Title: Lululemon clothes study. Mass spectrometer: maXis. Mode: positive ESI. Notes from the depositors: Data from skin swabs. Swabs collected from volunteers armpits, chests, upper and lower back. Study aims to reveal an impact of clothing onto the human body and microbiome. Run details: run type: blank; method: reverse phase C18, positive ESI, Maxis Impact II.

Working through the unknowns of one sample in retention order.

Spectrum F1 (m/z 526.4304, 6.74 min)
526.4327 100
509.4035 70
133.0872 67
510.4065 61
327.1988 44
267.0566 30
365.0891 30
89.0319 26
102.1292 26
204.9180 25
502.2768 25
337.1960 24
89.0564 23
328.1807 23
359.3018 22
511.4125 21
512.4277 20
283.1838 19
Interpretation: Ion formula probably C27H60NO8+. A better scan would help confirm this. Much of the strong signal is not assigned to this ion.

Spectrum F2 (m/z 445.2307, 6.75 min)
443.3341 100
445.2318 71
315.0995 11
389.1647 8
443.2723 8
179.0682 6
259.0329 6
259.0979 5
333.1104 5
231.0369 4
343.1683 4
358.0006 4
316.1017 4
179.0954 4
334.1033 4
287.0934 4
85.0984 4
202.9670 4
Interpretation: Ion formula probably C20H39NaO7P+. Another ion of the same compound would help confirm this.

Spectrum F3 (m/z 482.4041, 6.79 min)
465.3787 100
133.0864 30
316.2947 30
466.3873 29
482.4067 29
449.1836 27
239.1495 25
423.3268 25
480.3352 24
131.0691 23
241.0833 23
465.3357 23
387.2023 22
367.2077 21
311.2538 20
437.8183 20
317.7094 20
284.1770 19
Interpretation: The ion is C25H56NO7+. A better scan would help confirm this. Much of the strong signal is not assigned to this ion.

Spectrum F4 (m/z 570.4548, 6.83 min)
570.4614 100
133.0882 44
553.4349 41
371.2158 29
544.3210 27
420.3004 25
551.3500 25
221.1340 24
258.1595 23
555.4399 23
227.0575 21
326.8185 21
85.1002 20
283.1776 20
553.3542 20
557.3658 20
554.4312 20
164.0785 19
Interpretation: Ion formula probably C29H64NO9+. A better scan would help confirm this.

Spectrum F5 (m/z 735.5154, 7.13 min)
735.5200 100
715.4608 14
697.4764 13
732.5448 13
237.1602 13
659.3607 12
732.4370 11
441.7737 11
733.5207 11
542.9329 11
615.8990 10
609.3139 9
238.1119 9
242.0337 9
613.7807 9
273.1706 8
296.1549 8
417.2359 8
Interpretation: Ion formula probably C37H76NaO12+. Another ion of the same compound would help confirm this.

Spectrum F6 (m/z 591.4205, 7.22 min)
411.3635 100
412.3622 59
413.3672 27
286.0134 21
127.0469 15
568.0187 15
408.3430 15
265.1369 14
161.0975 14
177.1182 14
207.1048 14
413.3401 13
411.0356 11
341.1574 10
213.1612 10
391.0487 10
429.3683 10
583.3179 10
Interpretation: C35H59O7+; most likely C35H58O7 as [M+H]+. No structure assigned. A better scan would help confirm this.
Peak formulas, by exact mass: 161.0975 C11H13O+ | 341.1574 C17H25O7+ | 411.3635 C29H47O+ | 413.3401 C28H45O2+ | 429.3683 C29H49O2+
Structure candidates for C35H58O7 [M+H]+, most likely first: CCC(CCC(C)C1CCC2C3C(=O)C=C4CC(OC5OC(CO)C(O)C(O)C5O)CCC4(C)C3CCC12C)C(C)C, p=33% | not listed, p=67%

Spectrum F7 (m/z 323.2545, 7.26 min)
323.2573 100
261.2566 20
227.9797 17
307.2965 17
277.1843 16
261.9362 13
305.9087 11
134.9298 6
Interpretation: Ion formula probably C20H35O3+. Another ion of the same compound would help confirm this.

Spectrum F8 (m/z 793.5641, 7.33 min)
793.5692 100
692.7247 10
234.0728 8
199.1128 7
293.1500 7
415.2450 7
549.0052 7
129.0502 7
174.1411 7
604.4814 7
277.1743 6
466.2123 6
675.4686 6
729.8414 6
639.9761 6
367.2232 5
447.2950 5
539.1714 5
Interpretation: The ion is C40H82NaO13+. Another ion of the same compound would help confirm this.

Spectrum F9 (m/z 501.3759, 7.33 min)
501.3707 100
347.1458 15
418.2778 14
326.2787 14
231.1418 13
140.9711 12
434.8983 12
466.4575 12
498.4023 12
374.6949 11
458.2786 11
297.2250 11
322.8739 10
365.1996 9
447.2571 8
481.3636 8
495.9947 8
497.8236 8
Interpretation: Ion formula probably C26H54NaO7+. Another ion of the same compound would help confirm this.

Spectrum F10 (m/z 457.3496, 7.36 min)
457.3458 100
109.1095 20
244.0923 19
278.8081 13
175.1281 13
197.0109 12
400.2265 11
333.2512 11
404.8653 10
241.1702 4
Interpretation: Ion formula probably C24H50NaO6+. Another ion of the same compound would help confirm this.

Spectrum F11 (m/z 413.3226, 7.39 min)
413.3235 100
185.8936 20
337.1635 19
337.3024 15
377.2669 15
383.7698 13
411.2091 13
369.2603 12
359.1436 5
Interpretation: Ion formula probably C22H46NaO5+. Another ion of the same compound would help confirm this.

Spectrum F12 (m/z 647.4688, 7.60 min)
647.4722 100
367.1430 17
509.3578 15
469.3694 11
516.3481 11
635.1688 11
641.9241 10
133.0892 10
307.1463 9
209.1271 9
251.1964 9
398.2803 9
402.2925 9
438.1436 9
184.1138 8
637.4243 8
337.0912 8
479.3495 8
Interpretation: Ion formula probably C33H68NaO10+. Another ion of the same compound would help confirm this.

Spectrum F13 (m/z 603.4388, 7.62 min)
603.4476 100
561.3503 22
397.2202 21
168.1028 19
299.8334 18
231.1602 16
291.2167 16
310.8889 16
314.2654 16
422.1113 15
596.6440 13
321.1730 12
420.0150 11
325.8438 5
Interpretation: Ion formula probably C31H64NaO9+. Another ion of the same compound would help confirm this. Much of the strong signal is not assigned to this ion.

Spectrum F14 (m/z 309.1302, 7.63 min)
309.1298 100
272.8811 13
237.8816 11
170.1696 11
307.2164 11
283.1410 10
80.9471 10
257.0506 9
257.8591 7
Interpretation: Ion formula probably C14H22NaO6+. Another ion of the same compound would help confirm this.

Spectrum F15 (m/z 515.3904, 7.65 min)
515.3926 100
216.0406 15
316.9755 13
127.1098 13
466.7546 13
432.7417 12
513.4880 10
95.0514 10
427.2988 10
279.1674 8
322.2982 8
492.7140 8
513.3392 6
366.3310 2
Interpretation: Ion formula probably C27H56NaO7+. Another ion of the same compound would help confirm this.

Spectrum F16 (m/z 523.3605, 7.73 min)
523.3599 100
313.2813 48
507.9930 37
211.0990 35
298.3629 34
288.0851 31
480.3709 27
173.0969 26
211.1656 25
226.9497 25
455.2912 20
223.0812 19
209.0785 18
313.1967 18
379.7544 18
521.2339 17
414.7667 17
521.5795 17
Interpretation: The ion is C28H52NaO7+. Another ion of the same compound would help confirm this.

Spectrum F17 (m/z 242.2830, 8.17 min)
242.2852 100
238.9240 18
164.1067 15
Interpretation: Ion formula probably C16H36N+. A better scan would help confirm this.

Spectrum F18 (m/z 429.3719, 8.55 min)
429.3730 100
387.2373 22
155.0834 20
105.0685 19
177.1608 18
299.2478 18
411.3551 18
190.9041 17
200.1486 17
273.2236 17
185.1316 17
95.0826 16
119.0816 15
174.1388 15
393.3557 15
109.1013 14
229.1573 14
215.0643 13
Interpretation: Ion formula probably C29H49O2+.

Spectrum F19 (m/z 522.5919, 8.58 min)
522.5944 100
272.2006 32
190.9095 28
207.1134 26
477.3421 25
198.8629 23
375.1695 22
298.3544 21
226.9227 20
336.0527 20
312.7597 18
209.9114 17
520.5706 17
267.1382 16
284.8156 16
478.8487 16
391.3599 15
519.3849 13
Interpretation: Ion formula probably C36H76N+. A better scan would help confirm this. Much of the strong signal is not assigned to this ion.

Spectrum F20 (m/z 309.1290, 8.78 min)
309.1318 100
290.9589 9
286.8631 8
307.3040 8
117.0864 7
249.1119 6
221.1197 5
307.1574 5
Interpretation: Ion formula probably C14H22NaO6+. Another ion of the same compound would help confirm this.

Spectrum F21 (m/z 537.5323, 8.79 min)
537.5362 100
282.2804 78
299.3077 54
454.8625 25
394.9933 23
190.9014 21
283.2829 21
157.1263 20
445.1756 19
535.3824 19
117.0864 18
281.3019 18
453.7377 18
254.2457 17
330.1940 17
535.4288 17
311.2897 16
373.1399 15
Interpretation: The ion is C34H69N2O2+. A better scan would help confirm this. Much of the strong signal is not assigned to this ion.

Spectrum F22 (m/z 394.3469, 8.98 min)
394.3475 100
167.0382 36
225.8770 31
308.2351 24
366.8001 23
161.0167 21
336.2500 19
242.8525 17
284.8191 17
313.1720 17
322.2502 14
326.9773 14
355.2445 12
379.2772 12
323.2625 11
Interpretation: Ion formula probably C28H44N+. A better scan would help confirm this. Much of the strong signal is not assigned to this ion.

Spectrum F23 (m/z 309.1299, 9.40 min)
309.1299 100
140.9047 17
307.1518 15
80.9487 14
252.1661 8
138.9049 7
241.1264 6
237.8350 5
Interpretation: The ion is C14H22NaO6+. Another ion of the same compound would help confirm this.

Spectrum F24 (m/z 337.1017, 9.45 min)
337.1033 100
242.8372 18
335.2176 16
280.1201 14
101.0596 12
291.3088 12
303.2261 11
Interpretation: Ion formula probably C18H18NaO5+. Another ion of the same compound would help confirm this.

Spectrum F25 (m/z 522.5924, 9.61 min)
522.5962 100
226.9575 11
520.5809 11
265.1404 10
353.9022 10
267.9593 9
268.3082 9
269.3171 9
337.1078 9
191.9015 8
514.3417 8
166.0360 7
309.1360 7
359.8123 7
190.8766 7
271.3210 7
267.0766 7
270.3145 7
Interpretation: Ion formula probably C36H76N+. A better scan would help confirm this.
